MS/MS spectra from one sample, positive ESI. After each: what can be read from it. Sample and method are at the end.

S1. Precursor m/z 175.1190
strong (>30%): 70.0659 [C4H8N+] 113.0703 [C5H9N2O+ (CH6N2O lost)]
medium (5-30%): 71.0499 [C4H7O+] 84.0431 84.0817 [C5H10N+ (CH5N3O2 lost)] 95.0611 [C5H7N2+ (CH8N2O2 lost)] 98.0597 [C5H8NO+ (CH7N3O lost)] 114.0553 [C5H8NO2+ (CH7N3 lost)] 116.0711 [C5H10NO2+ (CH5N3 lost)] 118.9204 130.0495 130.1247 136.9328 138.9645 148.9616 155.0794 156.9756 159.0751
-> Likely formula C6H14N4O2 ([M+H]+, ion C6H15N4O2+). Likely class: Carboxylic acids and derivatives. Elutes at 0.2 min.
Ranked candidates: 0.07 Arginine, NC(N)=NCCCC(N)C(=O)O as [M+H]+ | 0.06 2-amino-5-(carbamoylamino)pentanamide, NC(=O)NCCCC(N)C(N)=O as [M+H]+ | 0.04 2-amino-5-(cyanoamino)pentanoic acid, N#CNCCCC(N)C(=O)O as [M+NH4]+ | 0.83 something else

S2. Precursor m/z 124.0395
strong (>30%): 78.0342 [C5H4N+ (CH2O2 lost)] 80.0503 [C5H6N+ (CO2 lost)] 124.0393 [precursor]
medium (5-30%): 79.0419 81.0543 96.0452 [C5H6NO+ (CO lost)] 97.0480
-> [M+H]+ of C6H5NO2, probably nicotinic acid, O=C(O)c1cccnc1. Likely class: Pyridines and derivatives. Elutes at 0.3 min.
Ranked candidates for C6H5NO2 [M+H]+: 0.89 nicotinic acid, O=C(O)c1cccnc1 | 0.11 something else

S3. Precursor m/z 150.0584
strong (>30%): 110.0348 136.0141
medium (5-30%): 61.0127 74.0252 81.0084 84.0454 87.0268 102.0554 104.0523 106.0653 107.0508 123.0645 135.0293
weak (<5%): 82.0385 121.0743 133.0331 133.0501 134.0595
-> Tentative composition C5H12NO2S+. Much of the strong signal is not assigned to this ion. Elutes at 0.3 min.

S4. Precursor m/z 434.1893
strong (>30%): 169.0974 [C8H13N2O2+] 201.0698 434.1890 [precursor]
medium (5-30%): 112.1120 [C7H14N+] 127.0867 [C6H11N2O+] 159.0594 [C6H11N2OS+] 183.1137 [C9H15N2O2+] 235.0568 240.1712 [C12H22N3O2+] 257.1985 [C12H25N4O2+] 272.1417 289.1685 306.1309 [C12H24N3O2S2+] 323.1577 [C12H27N4O2S2+] 374.1691 [C15H28N5O2S2+ (C2H4O2 lost)] 392.1785 [C15H30N5O3S2+ (C2H2O lost)] 416.1777 [C17H30N5O3S2+ (H2O lost)] 417.1661 [C17H29N4O4S2+ (NH3 lost)]
-> Likely formula C17H31N5O4S2 ([M+H]+, ion C17H32N5O4S2+). Likely class: Carboxylic acids and derivatives. Elutes at 0.4 min.

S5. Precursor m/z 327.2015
strong (>30%): 89.0599 [C4H9O2+] 133.0863 [C6H13O3+]
medium (5-30%): 87.0448 [C4H7O2+] 90.0637 91.0550 [C7H7+] 123.0797 129.1046 134.0891 139.0795 169.0853 [C9H13O3+] 175.1059 177.1129 [C8H17O4+] 187.0749 193.0952 202.0830 283.1718 325.1594 327.1989 [precursor]
-> [M+H]+ of C14H30O8, probably heptaethylene glycol, OCCOCCOCCOCCOCCOCCOCCO. Likely class: Organooxygen compounds. Elutes at 3.1 min.
Ranked candidates for C14H30O8 [M+H]+: 0.90 heptaethylene glycol, OCCOCCOCCOCCOCCOCCOCCO | 0.10 something else

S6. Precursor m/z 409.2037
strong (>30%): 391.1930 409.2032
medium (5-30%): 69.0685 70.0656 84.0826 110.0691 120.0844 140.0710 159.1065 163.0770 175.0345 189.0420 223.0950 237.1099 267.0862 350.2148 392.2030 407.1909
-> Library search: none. Formula: undetermined. Neutral losses: H2O to 391.1930. Fragments with one fitting formula: 84.0826 C5H10N+, 70.0656 C4H8N+, 69.0685 C5H9+. Elutes at 3.2 min.

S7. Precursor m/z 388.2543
strong (>30%): 89.0601 [C4H9O2+] 133.0861 [C6H13O3+]
medium (5-30%): 134.0904 177.1118 [C8H17O4+] 205.0899 371.2263 [C16H35O9+ (NH3 lost)]
weak (<5%): 87.0441 [C4H7O2+] 90.0640 103.0390 131.0695 175.0953 178.1159 183.0768 195.1230 221.1389 239.1474 327.1999 [C14H31O8+ (C2H7NO lost)]
-> [M+NH4]+ of C16H34O9, probably Octaethylene glycol, OCCOCCOCCOCCOCCOCCOCCOCCO. Likely class: Organooxygen compounds. Elutes at 3.3 min.
Ranked candidates for C16H34O9 [M+NH4]+: 0.88 Octaethylene glycol, OCCOCCOCCOCCOCCOCCOCCOCCO | 0.12 something else

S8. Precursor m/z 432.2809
strong (>30%): 89.0602 [C4H9O2+] 133.0863 [C6H13O3+] 177.1125 [C8H17O4+] 227.1045
medium (5-30%): 134.0897 205.0913 415.2541 [C18H39O10+ (NH3 lost)]
weak (<5%): 87.0446 [C4H7O2+] 90.0638 131.0697 161.0641 178.1159 183.0780 221.1382 [C10H21O5+] 228.1079 277.0966 327.2016 371.2285
-> Tentatively Nonaethylene glycol, OCCOCCOCCOCCOCCOCCOCCOCCOCCO (C18H38O10, [M+NH4]+). Likely class: Organooxygen compounds. Elutes at 3.5 min.
Ranked candidates for C18H38O10 [M+NH4]+: 0.68 Nonaethylene glycol, OCCOCCOCCOCCOCCOCCOCCOCCOCCO | 0.32 something else

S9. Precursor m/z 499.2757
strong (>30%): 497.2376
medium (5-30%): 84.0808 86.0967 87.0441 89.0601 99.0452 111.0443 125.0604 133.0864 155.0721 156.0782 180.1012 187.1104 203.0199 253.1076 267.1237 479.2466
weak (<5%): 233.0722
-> Tentative composition C22H43O12+. A better scan would help confirm this. Elutes at 3.6 min.

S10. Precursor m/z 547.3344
strong (>30%): 89.0605 [C4H9O2+] 133.0865 [C6H13O3+] 177.1128 [C8H17O4+]
medium (5-30%): 87.0449 [C4H7O2+] 134.0901
weak (<5%): 90.0640 117.0915 131.0707 [C6H11O3+] 175.0972 178.1165 221.1391 [C10H21O5+] 265.1656 547.3345 [precursor]
-> Tentatively dodecaethylene glycol, OCCOCCOCCOCCOCCOCCOCCOCCOCCOCCOCCOCCO (C24H50O13, [M+H]+). Likely class: Organooxygen compounds. Elutes at 3.8 min.
Ranked candidates for C24H50O13 [M+H]+: 0.70 dodecaethylene glycol, OCCOCCOCCOCCOCCOCCOCCOCCOCCOCCOCCOCCO | 0.30 something else

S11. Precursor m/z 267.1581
strong (>30%): 267.1589 [precursor]
medium (5-30%): 249.1483 [C15H21O3+ (H2O lost)]
weak (<5%): 109.0642 [C7H9O+] 121.0625 121.1016 [C9H13+] 123.0822 131.0025 139.0050 145.1006 [C11H13+] 147.1180 [C11H15+] 149.0182 163.0702 168.1024 180.1023 189.0201 209.0800 250.1511 265.1411
-> Tentative composition C15H23O4+. Elutes at 3.9 min.

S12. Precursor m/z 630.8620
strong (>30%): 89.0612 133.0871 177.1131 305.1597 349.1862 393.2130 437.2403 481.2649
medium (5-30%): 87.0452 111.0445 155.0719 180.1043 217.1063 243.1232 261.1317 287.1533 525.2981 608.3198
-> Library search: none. Formula: undetermined. Fragments with one fitting formula: 89.0612 C4H9O2+, 87.0452 C4H7O2+. Elutes at 4.4 min.

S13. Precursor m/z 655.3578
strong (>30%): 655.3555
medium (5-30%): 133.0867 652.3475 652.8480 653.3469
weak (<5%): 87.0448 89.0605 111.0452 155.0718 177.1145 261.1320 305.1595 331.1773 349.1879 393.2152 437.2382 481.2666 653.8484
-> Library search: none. Formula: undetermined. Fragments with one fitting formula: 89.0605 C4H9O2+, 87.0448 C4H7O2+. Elutes at 4.4 min.

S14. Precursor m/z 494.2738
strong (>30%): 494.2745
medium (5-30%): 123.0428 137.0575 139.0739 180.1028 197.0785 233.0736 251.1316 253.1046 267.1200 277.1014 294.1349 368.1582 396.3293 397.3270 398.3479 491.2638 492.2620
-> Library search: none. Formula: undetermined. Elutes at 4.4 min.

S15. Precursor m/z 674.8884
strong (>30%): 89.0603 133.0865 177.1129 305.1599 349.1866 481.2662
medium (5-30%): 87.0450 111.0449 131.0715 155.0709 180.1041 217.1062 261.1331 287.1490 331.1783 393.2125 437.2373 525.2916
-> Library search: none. Formula: undetermined. Fragments with one fitting formula: 89.0603 C4H9O2+, 87.0450 C4H7O2+. Elutes at 4.4 min.

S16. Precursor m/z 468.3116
strong (>30%): 156.0780 [C6H10N3O2+] 180.1039 [C10H14NO2+] 468.3109 [precursor]
medium (5-30%): 109.1021 [C8H13+] 110.0719 [C5H8N3+] 191.1084 [C12H15O2+] 303.1734 345.1488 347.1638 422.3051 [C23H40N3O4+ (CH2O2 lost)] 423.3086
weak (<5%): 145.1024 [C11H13+] 155.1082 [C9H15O2+] 168.0685 209.0815 219.1056 267.1241 [C14H19O5+] 424.3184 [C23H42N3O4+ (CO2 lost)]
-> Tentative composition C24H42N3O6+. Elutes at 4.6 min.

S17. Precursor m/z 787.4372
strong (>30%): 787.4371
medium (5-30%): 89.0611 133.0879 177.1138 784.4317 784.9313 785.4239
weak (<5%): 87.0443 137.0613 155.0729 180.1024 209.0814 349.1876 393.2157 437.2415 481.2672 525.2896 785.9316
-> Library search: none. Formula: undetermined. Fragments with one fitting formula: 89.0611 C4H9O2+, 87.0443 C4H7O2+. Elutes at 4.6 min.

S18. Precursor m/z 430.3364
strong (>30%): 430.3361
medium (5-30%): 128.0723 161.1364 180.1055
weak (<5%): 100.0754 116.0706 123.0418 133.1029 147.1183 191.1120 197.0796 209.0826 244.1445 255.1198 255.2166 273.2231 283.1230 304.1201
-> Tentative composition C27H44NO3+. A better scan would help confirm this. Elutes at 4.7 min.

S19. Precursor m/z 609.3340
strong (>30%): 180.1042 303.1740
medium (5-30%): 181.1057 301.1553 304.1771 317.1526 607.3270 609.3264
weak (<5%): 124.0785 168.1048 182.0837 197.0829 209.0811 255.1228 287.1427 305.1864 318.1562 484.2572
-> Likely formula C33H44N4O7 ([M+H]+, ion C33H45N4O7+). Much of the strong signal is not assigned to this ion. Elutes at 4.9 min.

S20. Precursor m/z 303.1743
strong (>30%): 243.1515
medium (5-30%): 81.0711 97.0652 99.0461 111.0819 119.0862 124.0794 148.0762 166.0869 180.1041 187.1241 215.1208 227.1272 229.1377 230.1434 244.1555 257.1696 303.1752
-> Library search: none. Ranked ion formulas (unconfirmed): C14H27N2O3S+ (score 0.53, explains 77%). If right, neutral C14H26N2O3S, [M+H]+. Assuming C14H27N2O3S+: main product ions: 257.1696 C13H25N2OS+, 243.1515 C12H23N2OS+, 229.1377 C11H21N2OS+, 215.1208 C10H19N2OS+, 187.1241 C12H15N2+, 166.0869 C9H12NO2+, 148.0762 C9H10NO+, 119.0862 C9H11+, 111.0819 C7H11O+, 97.0652 C6H9O+, 81.0711 C6H9+. Neutral losses: C2H4O2 to 243.1515. Elutes at 5.3 min.

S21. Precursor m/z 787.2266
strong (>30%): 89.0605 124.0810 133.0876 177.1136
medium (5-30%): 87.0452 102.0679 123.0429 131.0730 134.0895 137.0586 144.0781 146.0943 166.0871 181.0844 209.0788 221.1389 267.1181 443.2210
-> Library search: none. Formula: undetermined. Fragments with one fitting formula: 89.0605 C4H9O2+, 87.0452 C4H7O2+. Elutes at 5.4 min.

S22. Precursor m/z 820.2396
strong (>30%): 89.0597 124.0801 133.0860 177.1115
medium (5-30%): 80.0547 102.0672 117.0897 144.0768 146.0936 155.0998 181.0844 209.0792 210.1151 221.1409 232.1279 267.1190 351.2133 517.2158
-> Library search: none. Formula: undetermined. Fragments with one fitting formula: 89.0597 C4H9O2+. Elutes at 5.4 min.

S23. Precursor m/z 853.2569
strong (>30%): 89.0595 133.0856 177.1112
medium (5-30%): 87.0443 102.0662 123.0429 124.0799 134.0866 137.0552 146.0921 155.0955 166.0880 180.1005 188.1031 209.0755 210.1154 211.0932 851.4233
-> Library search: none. Formula: undetermined. Fragments with one fitting formula: 89.0595 C4H9O2+, 87.0443 C4H7O2+. Elutes at 5.4 min.

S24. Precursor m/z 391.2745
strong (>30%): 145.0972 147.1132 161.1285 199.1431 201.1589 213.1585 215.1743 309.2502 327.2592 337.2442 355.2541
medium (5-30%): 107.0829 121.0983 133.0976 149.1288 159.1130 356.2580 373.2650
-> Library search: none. Formula: undetermined. Neutral losses: H2O to 373.2650, 2 H2O to 355.2541, 3 H2O to 337.2442, CH2O2 + H2O to 327.2592. Elutes at 5.9 min.

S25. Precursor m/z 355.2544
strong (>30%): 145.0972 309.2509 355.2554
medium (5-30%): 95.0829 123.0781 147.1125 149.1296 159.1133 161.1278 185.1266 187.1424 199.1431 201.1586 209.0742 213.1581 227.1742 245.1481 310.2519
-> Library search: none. Formula: undetermined. Neutral losses: CH2O2 to 309.2509. Elutes at 6.1 min.

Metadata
Organism or sample type: Homo sapiens
Mass spectrometer: maXis
Study design: Untargeted LC-MS/MS of human fecal swab extracts to test swab collection and wash extraction for a feeding study. Samples are fecal swabs, run with extraction blanks and standard mixes.
Sample: extract: 90% ethanol, resuspended in 50% methanol; material: feces (swab extract); method: C18 RP-UHPLC, positive ESI, Bruker maXis Impact HD
Title: feeding study
